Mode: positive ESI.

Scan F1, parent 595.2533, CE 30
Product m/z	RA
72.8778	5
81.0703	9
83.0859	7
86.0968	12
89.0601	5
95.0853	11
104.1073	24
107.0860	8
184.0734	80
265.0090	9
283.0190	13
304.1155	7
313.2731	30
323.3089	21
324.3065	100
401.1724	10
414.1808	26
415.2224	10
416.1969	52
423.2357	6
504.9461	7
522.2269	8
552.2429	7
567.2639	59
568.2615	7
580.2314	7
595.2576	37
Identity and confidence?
Small ions: 107.0860 C8H11+, 104.1073 C5H14NO+, 95.0853 C7H11+, 89.0601 C4H9O2+, 86.0968 C5H12N+, 83.0859 C6H11+, 81.0703 C6H9+. Formula: undetermined. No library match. Eluted at 792 s.

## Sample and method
Source: Mus musculus
Acquired on: Thermo Q Exactive Orbitrap
Material: kidney
Strain: C57BL/6
Treatment: unilateral ischemia-reperfusion (UIR)
Method: positive mode
Time: day 21 after surgery
Study: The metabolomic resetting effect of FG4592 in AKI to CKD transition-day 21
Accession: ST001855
